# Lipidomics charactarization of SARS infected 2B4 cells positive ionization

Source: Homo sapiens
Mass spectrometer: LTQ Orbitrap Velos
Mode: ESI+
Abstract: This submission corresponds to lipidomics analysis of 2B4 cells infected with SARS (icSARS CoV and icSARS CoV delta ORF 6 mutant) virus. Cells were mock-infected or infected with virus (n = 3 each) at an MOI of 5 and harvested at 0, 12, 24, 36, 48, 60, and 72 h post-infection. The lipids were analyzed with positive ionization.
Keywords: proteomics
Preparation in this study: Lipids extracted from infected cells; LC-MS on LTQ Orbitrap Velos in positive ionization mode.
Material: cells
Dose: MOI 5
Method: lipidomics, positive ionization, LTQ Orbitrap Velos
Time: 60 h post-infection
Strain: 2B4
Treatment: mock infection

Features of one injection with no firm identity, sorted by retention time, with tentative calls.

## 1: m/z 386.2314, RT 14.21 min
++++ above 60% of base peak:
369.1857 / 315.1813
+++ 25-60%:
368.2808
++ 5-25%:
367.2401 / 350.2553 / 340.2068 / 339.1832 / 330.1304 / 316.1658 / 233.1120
Tentative composition C23H32NO4+. A better scan would help confirm this. Much of the strong signal is not assigned to this ion.

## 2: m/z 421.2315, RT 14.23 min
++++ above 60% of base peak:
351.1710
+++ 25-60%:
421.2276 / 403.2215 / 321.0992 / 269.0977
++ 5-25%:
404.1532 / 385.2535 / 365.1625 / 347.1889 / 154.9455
Tentatively Hexoprenaline, Oc1ccc(C(O)CNCCCCCCNCC(O)c2ccc(O)c(O)c2)cc1O (C22H32N2O6, [M+H]+). Class: Phenols. Estimated probability 0.56.
Annotated peaks: 403.2215: C22H31N2O5+; 351.1710: C21H23N2O3+
Structure candidates for C22H32N2O6 [M+H]+, most likely first: Hexoprenaline, Oc1ccc(C(O)CNCCCCCCNCC(O)c2ccc(O)c(O)c2)cc1O: 0.56; something else: 0.44

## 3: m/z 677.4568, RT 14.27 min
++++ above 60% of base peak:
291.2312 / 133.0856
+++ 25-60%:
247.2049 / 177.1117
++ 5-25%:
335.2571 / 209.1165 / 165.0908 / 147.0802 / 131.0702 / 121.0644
Fragments with one fitting formula: 131.0702 C6H11O3+. Formula candidates: C34H65N2O11+ 0.23; C46H61O4+ 0.14; C39H65O9+ 0.09. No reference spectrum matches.

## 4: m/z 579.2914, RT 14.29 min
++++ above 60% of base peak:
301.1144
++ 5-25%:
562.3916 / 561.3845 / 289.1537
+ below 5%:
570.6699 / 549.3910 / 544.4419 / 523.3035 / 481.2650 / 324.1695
Tentative composition C32H44NaO8+. A better scan would help confirm this. Much of the strong signal is not assigned to this ion.

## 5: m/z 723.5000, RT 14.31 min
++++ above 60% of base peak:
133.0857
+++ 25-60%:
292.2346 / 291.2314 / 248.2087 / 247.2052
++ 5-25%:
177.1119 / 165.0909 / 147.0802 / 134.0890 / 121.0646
Fragments with one fitting formula: 121.0646 C8H9O+. No formula scored well. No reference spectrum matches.

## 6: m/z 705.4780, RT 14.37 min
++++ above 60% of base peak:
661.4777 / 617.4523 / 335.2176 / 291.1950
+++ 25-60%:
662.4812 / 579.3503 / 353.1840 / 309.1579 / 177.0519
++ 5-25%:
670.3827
Tentative composition C37H69O12+. A better scan would help confirm this.

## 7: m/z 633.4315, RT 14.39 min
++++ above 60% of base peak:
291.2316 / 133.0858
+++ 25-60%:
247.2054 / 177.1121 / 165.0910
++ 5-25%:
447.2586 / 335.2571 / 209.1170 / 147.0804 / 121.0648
Tentative composition C32H61N2O10+. Estimated probability 0.57.
Annotated peaks: 447.2586: C22H39O9+; 335.2571: C21H35O3+; 291.2316: C19H31O2+; 247.2054: C17H27O+; 209.1170: C12H17O3+; 177.1121: C8H17O4+; 165.0910: C10H13O2+; 147.0804: C10H11O+; 133.0858: C6H13O3+; 121.0648: C8H9O+
Structure candidates for C32H57NO10 [M+NH4]+, most likely first: CCCCCCCCCc1ccc(OCCOCCOCCOCCOCCOCCOCCOCCOC(N)=O)cc1 (in silico): 0.18; something else: 0.82

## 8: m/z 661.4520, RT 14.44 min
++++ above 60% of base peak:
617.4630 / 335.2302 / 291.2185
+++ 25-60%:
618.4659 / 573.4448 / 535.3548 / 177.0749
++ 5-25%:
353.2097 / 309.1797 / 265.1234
Tentative composition C35H65O11+. A better scan would help confirm this. Much of the strong signal is not assigned to this ion.

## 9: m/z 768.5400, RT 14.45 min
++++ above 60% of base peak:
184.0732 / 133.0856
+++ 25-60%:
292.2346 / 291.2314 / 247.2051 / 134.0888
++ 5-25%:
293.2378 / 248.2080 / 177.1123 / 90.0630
No formula scored well. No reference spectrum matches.

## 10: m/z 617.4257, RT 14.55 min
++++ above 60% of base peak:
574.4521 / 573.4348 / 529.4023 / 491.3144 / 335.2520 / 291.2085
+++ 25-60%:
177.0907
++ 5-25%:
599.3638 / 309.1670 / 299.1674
Composition C33H61O10+; not identified further. A better scan would help confirm this. Much of the strong signal is not assigned to this ion.

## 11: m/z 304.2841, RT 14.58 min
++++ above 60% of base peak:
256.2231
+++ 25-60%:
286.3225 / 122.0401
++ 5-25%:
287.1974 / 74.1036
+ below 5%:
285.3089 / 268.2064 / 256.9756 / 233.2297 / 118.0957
Tentative composition C17H38NO3+. A better scan would help confirm this. Much of the strong signal is not assigned to this ion.

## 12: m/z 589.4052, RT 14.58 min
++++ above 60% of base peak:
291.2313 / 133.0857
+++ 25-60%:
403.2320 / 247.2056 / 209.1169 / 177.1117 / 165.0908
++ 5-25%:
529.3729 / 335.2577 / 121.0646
Ion C30H57N2O9+, likely [M+NH4]+ of C30H53NO9; structure open. Estimated probability 0.79.
Annotated peaks: 529.3729: C29H53O8+; 403.2320: C20H35O8+; 335.2577: C21H35O3+; 291.2313: C19H31O2+; 247.2056: C17H27O+; 209.1169: C12H17O3+; 177.1117: C8H17O4+; 165.0908: C10H13O2+; 133.0857: C6H13O3+; 121.0646: C8H9O+
Structure candidates for C30H53NO9 [M+NH4]+, most likely first: CCCCCCCCCc1ccc(OCCOCCOCCOCCOCCOCCOCCOC(N)=O)cc1 (in silico): 0.11; something else: 0.89

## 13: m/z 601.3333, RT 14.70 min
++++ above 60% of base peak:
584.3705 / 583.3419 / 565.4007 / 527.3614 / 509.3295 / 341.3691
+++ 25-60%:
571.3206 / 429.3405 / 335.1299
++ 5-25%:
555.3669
Composition C27H54O12P+; not identified further. A better scan would help confirm this. Much of the strong signal is not assigned to this ion.

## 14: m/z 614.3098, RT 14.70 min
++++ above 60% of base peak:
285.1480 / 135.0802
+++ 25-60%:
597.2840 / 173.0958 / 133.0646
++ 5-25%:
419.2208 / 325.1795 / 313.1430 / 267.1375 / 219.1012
[M+NH4]+ of C37H40O7; a weak lead is CC(C)(c1ccc(OCC(O)COc2ccc(Cc3ccc(OCC4CO4)cc3)cc2)cc1)c1ccc(OCC2CO2)cc1 or something close to it. Estimated probability 0.51.
Annotated peaks: 597.2840: C37H41O7+; 419.2208: C27H31O4+; 325.1795: C21H25O3+; 313.1430: C19H21O4+; 285.1480: C18H21O3+; 267.1375: C18H19O2+; 219.1012: C13H15O3+; 173.0958: C12H13O+; 135.0802: C9H11O+; 133.0646: C9H9O+

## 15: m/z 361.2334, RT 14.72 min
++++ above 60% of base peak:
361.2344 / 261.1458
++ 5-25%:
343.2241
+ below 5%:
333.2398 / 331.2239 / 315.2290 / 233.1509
Tentative composition C20H34NaO4+. Another ion of the same compound would help confirm this. Estimated probability 0.67.
Annotated peaks: 361.2344: precursor; 343.2241: C20H32NaO3+; 331.2239: C19H32NaO3+; 261.1458: C14H22NaO3+

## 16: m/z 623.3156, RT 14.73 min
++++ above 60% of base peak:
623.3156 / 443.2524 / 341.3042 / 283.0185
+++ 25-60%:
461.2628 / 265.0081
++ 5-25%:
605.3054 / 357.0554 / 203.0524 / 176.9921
Likely the lipid LPI 18:0 (C27H53O12P, [M+Na]+). Estimated probability 0.74.
Annotated peaks: 623.3156: precursor; 605.3054: C27H51NaO11P+; 461.2628: C21H43NaO7P+; 443.2524: C21H41NaO6P+; 357.0554: C9H19NaO11P+; 341.3042: C21H41O3+; 283.0185: C6H13NaO9P+; 265.0081: C6H11NaO8P+; 203.0524: C6H12NaO6+; 176.9921: C3H7NaO5P+

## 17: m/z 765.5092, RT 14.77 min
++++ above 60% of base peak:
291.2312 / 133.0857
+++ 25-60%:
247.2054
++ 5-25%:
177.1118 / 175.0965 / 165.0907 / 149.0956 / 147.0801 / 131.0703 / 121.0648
Tentative composition C38H73N2O13+. Estimated probability 0.56.
Annotated peaks: 291.2312: C19H31O2+; 247.2054: C17H27O+; 177.1118: C8H17O4+; 175.0965: C8H15O4+; 165.0907: C10H13O2+; 149.0956: C10H13O+; 147.0801: C10H11O+; 133.0857: C6H13O3+; 131.0703: C6H11O3+; 121.0648: C8H9O+

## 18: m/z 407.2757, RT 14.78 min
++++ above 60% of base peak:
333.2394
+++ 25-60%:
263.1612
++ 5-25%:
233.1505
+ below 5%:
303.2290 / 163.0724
No formula scored well. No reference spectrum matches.

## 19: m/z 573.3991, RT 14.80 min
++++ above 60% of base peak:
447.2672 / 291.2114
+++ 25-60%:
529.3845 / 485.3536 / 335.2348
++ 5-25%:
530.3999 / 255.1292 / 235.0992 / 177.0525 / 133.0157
Tentative composition C31H57O9+. A better scan would help confirm this. Much of the strong signal is not assigned to this ion.

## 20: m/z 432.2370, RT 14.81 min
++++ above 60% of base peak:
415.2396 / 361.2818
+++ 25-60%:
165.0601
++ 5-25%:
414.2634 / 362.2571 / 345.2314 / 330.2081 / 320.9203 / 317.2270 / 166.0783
Tentative composition C24H34NO6+. A better scan would help confirm this. Much of the strong signal is not assigned to this ion.

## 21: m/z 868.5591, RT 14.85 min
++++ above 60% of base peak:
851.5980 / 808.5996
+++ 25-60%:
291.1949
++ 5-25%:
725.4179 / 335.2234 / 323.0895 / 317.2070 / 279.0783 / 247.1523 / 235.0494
Composition C43H82NO16+; not identified further. A better scan would help confirm this. Much of the strong signal is not assigned to this ion.

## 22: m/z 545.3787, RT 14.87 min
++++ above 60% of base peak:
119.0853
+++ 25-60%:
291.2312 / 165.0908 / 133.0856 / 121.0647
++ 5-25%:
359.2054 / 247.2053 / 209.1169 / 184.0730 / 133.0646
Ion C28H53N2O8+, likely [M+NH4]+ of C28H49NO8; structure open. Estimated probability 0.89.
Annotated peaks: 359.2054: C18H31O7+; 291.2312: C19H31O2+; 247.2053: C17H27O+; 209.1169: C12H17O3+; 184.0730: C9H12O4+•; 165.0908: C10H13O2+; 133.0646: C9H9O+; 121.0647: C8H9O+; 119.0853: C9H11+
Structure candidates for C28H49NO8 [M+NH4]+, most likely first: CCCCCCCCCc1ccc(OCCOCCOCCOCCOCCOCCOC(N)=O)cc1 (in silico): 0.16; something else: 0.84

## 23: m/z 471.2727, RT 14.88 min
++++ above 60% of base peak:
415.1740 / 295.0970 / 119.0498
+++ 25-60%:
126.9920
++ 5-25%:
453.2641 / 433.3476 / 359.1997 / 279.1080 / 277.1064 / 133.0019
Tentative composition C28H39O6+. Much of the strong signal is not assigned to this ion.

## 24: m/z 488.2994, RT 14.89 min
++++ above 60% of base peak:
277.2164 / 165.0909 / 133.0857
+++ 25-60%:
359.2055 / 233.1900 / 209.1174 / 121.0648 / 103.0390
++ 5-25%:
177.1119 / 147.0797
Tentative composition C28H42NO6+. Another ion of the same compound would help confirm this. Estimated probability 0.77.
Annotated peaks: 277.2164: C18H29O2+; 233.1900: C16H25O+; 209.1174: C12H17O3+; 165.0909: C10H13O2+; 147.0797: C10H11O+; 121.0648: C8H9O+; 103.0390: C4H7O3+

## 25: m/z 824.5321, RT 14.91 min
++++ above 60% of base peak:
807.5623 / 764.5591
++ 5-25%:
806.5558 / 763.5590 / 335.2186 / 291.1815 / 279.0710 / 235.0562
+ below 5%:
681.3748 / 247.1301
Composition C41H78NO15+; not identified further. A better scan would help confirm this. Much of the strong signal is not assigned to this ion.

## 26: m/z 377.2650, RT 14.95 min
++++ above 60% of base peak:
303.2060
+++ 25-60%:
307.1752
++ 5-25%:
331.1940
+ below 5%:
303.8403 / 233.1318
Tentative composition C21H38NaO4+. A better scan would help confirm this.

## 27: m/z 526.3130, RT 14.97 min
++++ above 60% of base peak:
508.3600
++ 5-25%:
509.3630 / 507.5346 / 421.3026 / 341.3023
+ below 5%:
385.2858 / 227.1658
Tentative composition C24H49NO9P+. Much of the strong signal is not assigned to this ion.

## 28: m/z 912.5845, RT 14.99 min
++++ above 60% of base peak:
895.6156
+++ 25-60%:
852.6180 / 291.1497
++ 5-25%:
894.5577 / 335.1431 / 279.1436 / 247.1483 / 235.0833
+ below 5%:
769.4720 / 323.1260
Tentative composition C45H86NO17+. A better scan would help confirm this. Much of the strong signal is not assigned to this ion.

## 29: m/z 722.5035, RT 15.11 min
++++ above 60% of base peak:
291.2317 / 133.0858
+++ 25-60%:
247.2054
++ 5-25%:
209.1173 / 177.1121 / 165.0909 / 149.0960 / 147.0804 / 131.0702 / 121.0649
[M+NH4]+ of C37H68O12; a weak lead is CCCCCCCCCc1ccc(OCCOCCOCCOCCOCCOCCOCCOCCOCCOCCOCCO)cc1 or something close to it. Class: Phenol ethers. Estimated probability 0.53.
Annotated peaks: 291.2317: C19H31O2+; 247.2054: C17H27O+; 209.1173: C12H17O3+; 177.1121: C8H17O4+; 165.0909: C10H13O2+; 149.0960: C10H13O+; 147.0804: C10H11O+; 133.0858: C6H13O3+; 131.0702: C6H11O3+; 121.0649: C8H9O+
Structure candidates for C37H68O12 [M+NH4]+, most likely first: CCCCCCCCCc1ccc(OCCOCCOCCOCCOCCOCCOCCOCCOCCOCCOCCO)cc1: 0.39; CCCCCCC(C)(C)c1ccc(OCCOCCOCCOCCOCCOCCOCCOCCOCCOCCOCCO)cc1: 0.05; CCC(C)CCC(CC)c1ccc(OCCOCCOCCOCCOCCOCCOCCOCCOCCOCCOCCO)cc1: 0.05; CCCCCC(C)(CC)c1ccc(OCCOCCOCCOCCOCCOCCOCCOCCOCCOCCOCCO)cc1: 0.04; something else: 0.47

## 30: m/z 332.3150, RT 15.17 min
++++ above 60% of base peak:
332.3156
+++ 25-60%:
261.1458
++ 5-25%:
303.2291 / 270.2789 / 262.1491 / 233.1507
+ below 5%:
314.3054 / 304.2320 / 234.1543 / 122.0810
Composition C19H42NO3+; not identified further. A better scan would help confirm this.

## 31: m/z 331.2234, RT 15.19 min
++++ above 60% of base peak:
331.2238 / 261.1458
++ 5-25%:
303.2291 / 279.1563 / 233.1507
Mass differences fit CO to 303.2291. Formula candidates: C19H32NaO3+ 0.41. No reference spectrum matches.

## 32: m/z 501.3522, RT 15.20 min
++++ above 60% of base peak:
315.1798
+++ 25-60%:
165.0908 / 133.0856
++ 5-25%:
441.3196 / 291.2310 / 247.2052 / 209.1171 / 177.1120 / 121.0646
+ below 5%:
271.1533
Fragments with one fitting formula: 121.0646 C8H9O+. Formula candidates: C26H49N2O7+ 0.40. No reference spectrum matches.

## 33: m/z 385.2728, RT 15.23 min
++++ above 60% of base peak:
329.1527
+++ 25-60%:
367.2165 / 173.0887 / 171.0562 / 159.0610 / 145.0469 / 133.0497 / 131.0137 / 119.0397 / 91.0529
Tentative composition C25H37O3+. A better scan would help confirm this. Much of the strong signal is not assigned to this ion.

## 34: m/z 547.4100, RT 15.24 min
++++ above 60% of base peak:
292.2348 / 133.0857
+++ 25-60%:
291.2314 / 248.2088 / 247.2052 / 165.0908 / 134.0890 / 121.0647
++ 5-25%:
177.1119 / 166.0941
Fragments with one fitting formula: 121.0647 C8H9O+. Formula candidates: C32H55N2O5+ 0.24. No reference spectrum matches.
